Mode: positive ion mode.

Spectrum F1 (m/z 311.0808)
92.0494; 20 (C6H6N+ from *c1ccc(N)cc1)
108.0443; 39 (C6H6NO+)
127.0498; 4
141.0526; 4
154.0605; 11 (C6H8N3O2+ from *Nc1cc(OC)nc(OC)n1)
155.0681; 7
156.0111; 38 (C6H6NO2S+ from *S(=O)(=O)c1ccc(N)cc1)
156.0764; 100 (C6H10N3O2+ from *Nc1cc(OC)nc(OC)n1)
157.0793; 7
173.0582; 9
218.0231; 8 (C6H8N3O4S+ from *S(=O)(=O)Nc1cc(OC)nc(OC)n1)
230.0792; 5
245.1027; 11 (C12H13N4O2+ loss of H2O2S)
311.0807; 15 (precursor)
ID: [M+H]+ of C12H14N4O4S, probably Sulfadimethoxine, COc1cc(NS(=O)(=O)c2ccc(N)cc2)nc(OC)n1. Estimated probability 0.79. Retention time: 274 s.
Ranked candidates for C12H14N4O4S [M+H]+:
- 0.79 Sulfadimethoxine, COc1cc(NS(=O)(=O)c2ccc(N)cc2)nc(OC)n1
- 0.09 sulphamoprine, COc1cc(OC)nc(NS(=O)(=O)c2ccc(N)cc2)n1
- 0.05 Sulfadoxine, COc1ncnc(NS(=O)(=O)c2ccc(N)cc2)c1OC
- 0.07 not listed

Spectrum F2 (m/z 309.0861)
156.0752; 5
180.0805; 5 (C13H10N+ loss of C4H3NO4)
205.0777; 4
206.0822; 19
207.0918; 8 (C14H11N2+ loss of C3H2O4)
217.0746; 3
232.0619; 4
235.0862; 9 (C15H11N2O+ loss of C2H2O3)
263.0809; 100 (C16H11N2O2+ loss of CH2O2)
264.0842; 20
281.0902; 6
291.0747; 6 (C17H11N2O3+ loss of H2O)
309.0872; 6 (precursor)
ID: [M+H]+ of C17H12N2O4, probably Flazin, O=C(O)c1cc2c([nH]c3ccccc32)c(-c2ccc(CO)o2)n1. Estimated probability 0.81. Retention time: 282 s.
Ranked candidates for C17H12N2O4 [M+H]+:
- 0.81 Flazin, O=C(O)c1cc2c([nH]c3ccccc32)c(-c2ccc(CO)o2)n1
- 0.19 not listed

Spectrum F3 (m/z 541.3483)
150.0918; 28 (C9H12NO+)
151.0737; 9
162.0915; 13 (C10H12NO+)
245.1888; 10 (C17H25O+)
273.1822; 10
344.2637; 9
361.2852; 10 (C22H37N2O2+ loss of C6H12O6)
373.2853; 18 (C23H37N2O2+ loss of C5H12O6)
391.2907; 13
439.2962; 74 (C27H39N2O3+ loss of CH10O5)
440.2984; 21
451.2982; 23
457.3061; 100 (C27H41N2O4+ loss of CH8O4)
458.3077; 27
469.3070; 31 (C28H41N2O4+ loss of H8O4)
487.3156; 58 (C28H43N2O5+ loss of 3 H2O)
488.3192; 24
505.3237; 20
506.3278; 10
523.3387; 44 (C28H47N2O7+ loss of H2O)
524.3463; 17 (C28H48N2O7+•)
541.3497; 34 (precursor)
ID: Ion C28H49N2O8+, likely [M+H]+ of C28H48N2O8; structure open. Estimated probability 0.74. Retention time: 323 s.

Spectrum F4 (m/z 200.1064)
106.0648; 15 (C7H8N+ loss of C6H6O)
107.0733; 13 (C7H9N+•)
108.0469; 14
109.0523; 100 (C6H7NO+•)
110.0536; 8
154.0641; 6 (C11H8N+ loss of C2H6O)
155.0719; 6
198.0922; 6
200.1070; 16 (precursor)
ID: [M+H]+ of C13H13NO; a weak lead is 3-(4-methylanilino)phenol, Cc1ccc(Nc2cccc(O)c2)cc1 or something close to it. Estimated probability 0.50. Retention time: 348 s.

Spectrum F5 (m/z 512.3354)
86.0978; 4
104.1066; 27 (C5H14NO+)
125.0025; 4
130.9980; 4 (C4H3O5+)
166.0642; 4 (C12H8N+)
184.0731; 100 (C5H15NO4P+)
185.0751; 6
311.2589; 6 (C19H35O3+)
494.3185; 8
512.3356; 23 (precursor)
ID: A weak lead: LPC 16:0;O, C24H50NO8P, [M+H]+. Estimated probability 0.96. Retention time: 359 s.

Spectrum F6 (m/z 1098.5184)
245.1273; 9 (C14H17N2O2+)
246.1319; 9
392.1955; 16
402.2109; 9
447.2101; 11
521.2427; 17
578.2839; 13
691.3633; 14
692.3641; 12
707.3281; 13
765.3707; 9
799.3553; 9
838.3964; 18
951.4847; 15
952.4800; 14
985.4181; 10 (C51H65N6O10S2+ loss of C5H11N3)
986.4447; 10
1034.5123; 35
1035.5128; 22 (C56H73N7O10S+•)
1036.5190; 10
1070.5348; 11
1098.5200; 100 (precursor)
ID: [M+H]+ of C56H75N9O10S2; a weak lead is CCC(C)C1NC(=O)C(Cc2c[nH]c3ccccc23)NC(=O)C(Cc2ccccc2)NC(=O)C(Cc2ccccc2)NC(=O)C2CCCN2C(=O)C(CC[S+](C)[O-])NC(=O)C(CC(C)C)NC(=O)C(CC[S+](C)[O-])NC1=O or something close to it. Likely class: Carboxylic acids and derivatives. Estimated probability 0.51. Retention time: 377 s.
Ranked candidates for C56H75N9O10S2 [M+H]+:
- 0.41 CCC(C)C1NC(=O)C(Cc2c[nH]c3ccccc23)NC(=O)C(Cc2ccccc2)NC(=O)C(Cc2ccccc2)NC(=O)C2CCCN2C(=O)C(CC[S+](C)[O-])NC(=O)C(CC(C)C)NC(=O)C(CC[S+](C)[O-])NC1=O
- 0.21 Cyclolinopeptide G, CCC(C)C1NC(=O)C(Cc2c[nH]c3ccccc23)NC(=O)C(Cc2ccccc2)NC(=O)C(Cc2ccccc2)NC(=O)C2CCCN2C(=O)C(CC[S+](C)[O-])NC(=O)C(C(C)CC)NC(=O)C(CC[S+](C)[O-])NC1=O
- 0.38 not listed

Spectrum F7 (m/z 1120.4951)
135.0035; 7
226.9539; 6
992.5068; 35
993.4982; 11
1056.4946; 66
1057.5020; 36
1058.5051; 18 (C56H73N7NaO10S+ loss of H2N2S)
1120.4966; 100 (precursor)
ID: [M+Na]+ of C56H75N9O10S2; a weak lead is CCC(C)C1NC(=O)C(Cc2c[nH]c3ccccc23)NC(=O)C(Cc2ccccc2)NC(=O)C(Cc2ccccc2)NC(=O)C2CCCN2C(=O)C(CC[S+](C)[O-])NC(=O)C(CC(C)C)NC(=O)C(CC[S+](C)[O-])NC1=O or something close to it. Estimated probability 0.52. Retention time: 379 s.
Ranked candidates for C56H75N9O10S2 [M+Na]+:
- 0.20 CCC(C)C1NC(=O)C(Cc2c[nH]c3ccccc23)NC(=O)C(Cc2ccccc2)NC(=O)C(Cc2ccccc2)NC(=O)C2CCCN2C(=O)C(CC[S+](C)[O-])NC(=O)C(CC(C)C)NC(=O)C(CC[S+](C)[O-])NC1=O
- 0.04 Cyclolinopeptide G, CCC(C)C1NC(=O)C(Cc2c[nH]c3ccccc23)NC(=O)C(Cc2ccccc2)NC(=O)C(Cc2ccccc2)NC(=O)C2CCCN2C(=O)C(CC[S+](C)[O-])NC(=O)C(C(C)CC)NC(=O)C(CC[S+](C)[O-])NC1=O
- 0.76 not listed

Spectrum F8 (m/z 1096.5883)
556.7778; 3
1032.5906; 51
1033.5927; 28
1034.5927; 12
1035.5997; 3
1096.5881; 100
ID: Best ion formula, uncertain: C56H83N9NaO10S+. Retention time: 397 s.

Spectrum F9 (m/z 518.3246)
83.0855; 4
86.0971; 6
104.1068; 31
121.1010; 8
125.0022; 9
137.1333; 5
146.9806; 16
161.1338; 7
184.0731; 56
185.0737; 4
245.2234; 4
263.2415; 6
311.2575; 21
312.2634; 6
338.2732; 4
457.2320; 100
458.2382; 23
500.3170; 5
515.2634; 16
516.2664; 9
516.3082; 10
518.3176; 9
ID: Ion C26H49NO7P+, likely [M+H]+ of C26H48NO7P; structure open. Some main peaks are unassigned, so the spectrum may be mixed. Retention time: 401 s.

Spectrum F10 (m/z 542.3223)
86.0961; 7 (C5H12N+)
104.1093; 3
146.9813; 100 (C2H5NaO4P+)
184.0735; 3
240.0985; 5
337.2742; 68 (C21H37O3+)
338.2770; 19
339.2833; 3
359.2550; 6 (C21H36NaO3+ loss of C5H14NO4P)
483.2479; 70 (C23H41NaO7P+ loss of C3H9N)
484.2528; 23
485.2542; 3
542.3210; 27 (precursor)
ID: Ion C26H50NNaO7P+, likely [M+Na]+ of C26H50NO7P; structure open. Estimated probability 1.00. Retention time: 407 s.

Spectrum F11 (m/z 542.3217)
86.0961; 9 (C5H12N+)
146.9815; 100 (C2H5NaO4P+)
164.9914; 5 (C2H7NaO5P+)
184.0718; 5
337.2731; 58 (C21H37O3+)
338.2760; 16
359.2578; 6 (C23H35O3+ loss of C3H15NNaO4P)
483.2480; 51 (C23H41NaO7P+ loss of C3H9N)
484.2520; 13
485.2538; 3
542.3225; 22 (precursor)
ID: Ion C26H50NNaO7P+, likely [M+Na]+ of C26H50NO7P; structure open. Likely class: Glycerophospholipids. Estimated probability 1.00. Retention time: 408 s.

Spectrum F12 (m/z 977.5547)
211.1448; 14
261.1273; 12
358.2133; 32
360.1966; 17
374.2125; 8
408.1973; 12
471.2964; 20
505.2810; 8
507.2658; 11
521.2797; 9
618.3359; 24
620.3465; 13
703.4274; 8
731.4165; 23
732.4208; 8
830.4859; 32
831.4894; 15
864.4693; 8
878.4871; 9
913.5546; 11
949.5587; 11 (C50H77N8O8S+ loss of CO)
977.5528; 100 (precursor)
ID: [M+H]+ of C51H76N8O9S; a weak lead is Cyclolinopeptide E, CCC(C)C1NC(=O)C(Cc2ccccc2)NC(=O)C(C(C)CC)NC(=O)C2CCCN2C(=O)C(Cc2ccccc2)NC(=O)C(C(C)C)NC(=O)C(C(C)CC)NC(=O)C(CC[S+](C)[O-])NC1=O or something close to it. Likely class: Carboxylic acids and derivatives. Estimated probability 0.52. Retention time: 412 s.
Ranked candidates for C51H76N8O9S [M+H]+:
- 0.30 CCC(C)C1N=C(O)C(Cc2ccccc2)N=C(O)C(CC(C)C)N=C(O)C2CCCN2C(=O)C(Cc2ccccc2)N=C(O)C(C(C)C)N=C(O)C(CC(C)C)N=C(O)C(CC[S+](C)[O-])N=C1O
- 0.10 Cyclolinopeptide E, CCC(C)C1NC(=O)C(Cc2ccccc2)NC(=O)C(C(C)CC)NC(=O)C2CCCN2C(=O)C(Cc2ccccc2)NC(=O)C(C(C)C)NC(=O)C(C(C)CC)NC(=O)C(CC[S+](C)[O-])NC1=O
- 0.60 not listed

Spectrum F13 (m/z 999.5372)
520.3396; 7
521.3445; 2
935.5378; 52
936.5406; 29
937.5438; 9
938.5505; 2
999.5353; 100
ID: Ion C51H76N8NaO9S+, likely [M+Na]+ of C51H76N8O9S; structure open. Retention time: 412 s.

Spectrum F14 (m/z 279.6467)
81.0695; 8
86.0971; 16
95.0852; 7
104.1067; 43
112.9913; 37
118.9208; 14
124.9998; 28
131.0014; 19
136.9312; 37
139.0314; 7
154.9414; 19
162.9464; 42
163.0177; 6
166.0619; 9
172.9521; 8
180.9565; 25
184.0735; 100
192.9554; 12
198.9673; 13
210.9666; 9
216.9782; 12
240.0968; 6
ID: Unknown. Retention time: 415 s.

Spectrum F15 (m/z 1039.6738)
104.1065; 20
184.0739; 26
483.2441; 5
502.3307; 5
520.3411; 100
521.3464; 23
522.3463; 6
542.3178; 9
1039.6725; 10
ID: Best ion formula, uncertain: C52H101N2O14P2+. Some main peaks are unassigned, so the spectrum may be mixed. Retention time: 415 s.

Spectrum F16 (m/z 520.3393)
86.0968; 9 (C5H12N+)
95.0859; 3
104.1071; 27 (C5H14NO+)
124.9995; 6 (C2H6O4P+)
146.9814; 32
184.0730; 100 (C5H15NO4P+)
185.0779; 7
313.2738; 26 (C19H37O3+)
314.2764; 6
337.2716; 4
459.2497; 16
460.2547; 6
502.3265; 3
518.3175; 7
520.3387; 20 (precursor)
ID: A weak lead: LPC 18:2, C26H50NO7P, [M+H]+. Estimated probability 0.54. Retention time: 420 s.

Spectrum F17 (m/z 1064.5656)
245.1273; 27 (C14H17N2O2+)
261.1269; 10
374.2135; 18
392.1962; 29
447.2108; 17
550.2755; 10
560.2927; 20
578.2751; 42
579.2828; 10
673.3787; 16
691.3638; 29
692.3624; 14
838.3992; 22 (C49H60NO9S+)
839.4072; 13
923.4808; 10
951.4800; 49
952.4872; 19
953.4901; 11
1000.5626; 12 (C56H74N9O8+ loss of CH4OS)
1036.5620; 11
1037.5750; 10
1064.5640; 100 (precursor)
ID: [M+H]+ of C57H77N9O9S; a weak lead is Cyclolinopeptide D, CCC(C)C1NC(=O)C(Cc2c[nH]c3ccccc23)NC(=O)C(Cc2ccccc2)NC(=O)C(Cc2ccccc2)NC(=O)C2CCCN2C(=O)C(C(C)CC)NC(=O)C(C(C)CC)NC(=O)C(CC[S+](C)[O-])NC1=O or something close to it. Likely class: Carboxylic acids and derivatives. Estimated probability 0.52. Retention time: 423 s.
Ranked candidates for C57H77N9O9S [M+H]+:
- 0.19 Cyclolinopeptide D, CCC(C)C1NC(=O)C(Cc2c[nH]c3ccccc23)NC(=O)C(Cc2ccccc2)NC(=O)C(Cc2ccccc2)NC(=O)C2CCCN2C(=O)C(C(C)CC)NC(=O)C(C(C)CC)NC(=O)C(CC[S+](C)[O-])NC1=O
- 0.15 CCC(C)C1NC(=O)C(Cc2c[nH]c3ccccc23)NC(=O)C(Cc2ccccc2)NC(=O)C(Cc2ccccc2)NC(=O)C2CCCN2C(=O)C(CC(C)C)NC(=O)C(CC(C)C)NC(=O)C(CC[S+](C)[O-])NC1=O
- 0.66 not listed

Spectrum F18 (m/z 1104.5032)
104.1067; 30 (C5H14NO+)
105.1099; 4
459.2506; 7
496.3359; 3
518.3210; 11
519.3241; 6
622.0242; 4
971.4195; 3
1040.5073; 71
1041.5042; 33
1042.5055; 12
1043.5176; 6
1104.5011; 100 (precursor)
ID: Best ion formula, uncertain: C56H75N9NaO9S2+. Likely class: Carboxylic acids and derivatives. Estimated probability 0.70. Retention time: 427 s.
Ranked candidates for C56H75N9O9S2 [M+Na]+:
- 0.08 CCC(C)C1NC(=O)C(Cc2c[nH]c3ccccc23)NC(=O)C(Cc2ccccc2)NC(=O)C(Cc2ccccc2)NC(=O)C2CCCN2C(=O)C(CCSC)NC(=O)C(CC(C)C)NC(=O)C(CC[S+](C)[O-])NC1=O
- 0.05 CCC(C)C1N=C(O)C(Cc2c[nH]c3ccccc23)N=C(O)C(Cc2ccccc2)N=C(O)C(Cc2ccccc2)N=C(O)C2CCCN2C(=O)C(CC[S+](C)[O-])N=C(O)C(CC(C)C)N=C(O)C(CCSC)N=C1O
- 0.04 Cyclolinopeptide H, CCC(C)C1NC(=O)C(Cc2c[nH]c3ccccc23)NC(=O)C(Cc2ccccc2)NC(=O)C(Cc2ccccc2)NC(=O)C2CCCN2C(=O)C(CCSC)NC(=O)C(C(C)CC)NC(=O)C(CC[S+](C)[O-])NC1=O
- 0.83 not listed

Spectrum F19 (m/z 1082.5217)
245.1286; 29
261.1267; 14
358.2117; 13
392.1962; 44
393.2013; 16
447.2397; 14
539.2260; 19
550.2791; 27
578.2783; 52
579.2729; 22
663.3575; 13
691.3521; 43
692.3623; 22
822.3980; 23
838.3963; 21
935.4834; 33
936.4886; 17
969.4321; 22 (C50H65N8O8S2+ loss of C6H11NO)
970.4354; 19 (C54H64N7O6S2+ loss of C2H12N2O3)
1018.5240; 15
1054.5146; 13
1082.5201; 100 (precursor)
ID: Composition C56H76N9O9S2+; not identified further. Likely class: Carboxylic acids and derivatives. Estimated probability 0.92. Retention time: 430 s.

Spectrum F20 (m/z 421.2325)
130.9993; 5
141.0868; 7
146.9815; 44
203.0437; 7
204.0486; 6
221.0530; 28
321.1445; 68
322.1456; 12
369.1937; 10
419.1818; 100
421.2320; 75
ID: Composition C18H39NaO7P+; not identified further. A better scan would help confirm this. Retention time: 448 s.

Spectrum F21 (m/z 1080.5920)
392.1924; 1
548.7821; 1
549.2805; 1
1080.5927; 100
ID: Best ion formula, uncertain: C56H83N9NaO9S+. This ion alone may not settle the call. Retention time: 449 s.

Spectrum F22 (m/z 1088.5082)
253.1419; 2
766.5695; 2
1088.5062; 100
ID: Best ion formula, uncertain: C56H75N9NaO8S2+. This ion alone may not settle the call. Retention time: 469 s.

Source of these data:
Source given for the study: food metagenome
Mass spectrometer: maXis
Study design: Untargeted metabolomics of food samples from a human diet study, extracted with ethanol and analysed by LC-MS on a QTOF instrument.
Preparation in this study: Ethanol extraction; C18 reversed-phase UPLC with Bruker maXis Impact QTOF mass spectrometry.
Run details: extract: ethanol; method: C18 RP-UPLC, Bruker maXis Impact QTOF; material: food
Study: ONR - Human Diet - QTOF
Keywords: food
Repository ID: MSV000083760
